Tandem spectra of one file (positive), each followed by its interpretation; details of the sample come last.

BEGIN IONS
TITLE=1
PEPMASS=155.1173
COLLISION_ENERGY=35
55.0539 6 C4H7+ loss of C4H8N2O
72.0804 8 C4H10N+ loss of C4H5NO
73.0757 7 C3H9N2+ loss of C5H6O
96.0804 7 C6H10N+ loss of C2H5NO
97.0882 6
112.0737 8
124.0988 5
138.0906 8 C8H12NO+ loss of NH3
155.1172 100 precursor
END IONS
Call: Ion C8H15N2O+, likely [M+H]+ of C8H14N2O; structure open. RT = 4.2 min.
Possible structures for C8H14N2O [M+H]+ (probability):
  Milameline, CON=CC1=CCCN(C)C1, p=0.19
  C#CCC(=O)NCCCCN (in silico), p=0.14
  2-(3,4-dihydro-2H-pyran-2-yl)imidazolidine, C1=COC(C2NCCN2)CC1, p=0.06
  not listed, p=0.61

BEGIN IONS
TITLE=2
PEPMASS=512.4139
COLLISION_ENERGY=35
87.0436 42 C4H7O2+
89.0592 100 C4H9O2+
133.0855 67 C6H13O3+
218.8465 27
221.1150 26
241.0182 26
254.9716 24
327.1999 69 C14H31O8+ loss of C12H27N
370.7428 37
426.0756 25
469.3435 34
END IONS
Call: [M+NH4]+ of C26H54O8; a weak lead is Dodecylheptaglycol, CCCCCCCCCCCCOCCOCCOCCOCCOCCOCCOCCO or something close to it. RT = 4.2 min.
Possible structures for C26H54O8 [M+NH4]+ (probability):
  Dodecylheptaglycol, CCCCCCCCCCCCOCCOCCOCCOCCOCCOCCOCCO, p=0.27
  not listed, p=0.73

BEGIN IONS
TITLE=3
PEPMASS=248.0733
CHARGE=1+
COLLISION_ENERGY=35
57.0281 4
66.9348 4
74.9774 4
119.8387 3
190.0311 15 C10H8NOS+ loss of C3H6O
204.0471 4 C11H10NOS+ loss of C2H4O
230.0623 8 C13H12NOS+ loss of H2O
238.1182 4
248.0729 100 precursor
END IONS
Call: Best ion formula, uncertain: C13H14NO2S+. A better scan would help confirm this. RT = 4.2 min

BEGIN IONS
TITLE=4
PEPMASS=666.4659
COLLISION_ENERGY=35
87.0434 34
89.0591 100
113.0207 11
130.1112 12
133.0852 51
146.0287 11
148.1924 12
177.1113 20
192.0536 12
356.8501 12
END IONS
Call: No formula scored well. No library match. RT = 4.3 min

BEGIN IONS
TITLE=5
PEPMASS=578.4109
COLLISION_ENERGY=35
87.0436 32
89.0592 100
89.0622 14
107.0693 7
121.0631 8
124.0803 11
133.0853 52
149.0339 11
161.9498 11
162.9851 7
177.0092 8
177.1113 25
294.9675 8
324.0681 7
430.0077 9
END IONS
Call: No formula scored well. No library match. The spectrum may be mixed. RT = 4.3 min

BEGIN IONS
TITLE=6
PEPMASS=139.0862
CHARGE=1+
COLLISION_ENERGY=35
65.8881 4
67.1007 6
81.0443 100 C4H5N2+ loss of C3H6O
83.0600 6 C4H7N2+ loss of C3H4O
93.0442 8 C5H5N2+ loss of C2H6O
98.9835 7
99.0548 6 C4H7N2O+ loss of C3H4
106.8956 5
106.9032 5
109.8639 4
121.0390 13
123.0912 8
124.0991 6
139.0859 55 precursor
END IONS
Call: Ion C7H11N2O+, likely [M+H]+ of C7H10N2O; structure open. RT = 4.3 min.
Possible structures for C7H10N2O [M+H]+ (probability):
  4-(1H-imidazol-5-yl)butan-2-one, CC(=O)CCc1cnc[nH]1, p=0.34
  not listed, p=0.66

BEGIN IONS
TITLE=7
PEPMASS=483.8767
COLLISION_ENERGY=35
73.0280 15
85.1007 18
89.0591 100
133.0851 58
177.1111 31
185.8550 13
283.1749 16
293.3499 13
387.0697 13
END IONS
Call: No formula scored well. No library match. The spectrum may be mixed. RT = 4.3 min

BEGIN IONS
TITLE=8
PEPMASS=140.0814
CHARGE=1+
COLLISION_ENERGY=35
57.9345 3
58.0648 4 C3H8N+ loss of C3H2N2O
70.0647 100 C4H8N+ loss of C2H2N2O
112.0864 8 C5H10N3+ loss of CO
140.0811 21 precursor
END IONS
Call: Ion C6H10N3O+, likely [M+H]+ of C6H9N3O; structure open. RT = 4.2 min

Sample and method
Source: Homo sapiens
MS platform: Obitrap ID-X Tribrid
Time: 219 days post-mortem
Method: HILIC, positive ESI, metabolomics
Material: tibial bone
Clinical group: deceased body donor
Decomposition stage: Skeletonised
Dataset: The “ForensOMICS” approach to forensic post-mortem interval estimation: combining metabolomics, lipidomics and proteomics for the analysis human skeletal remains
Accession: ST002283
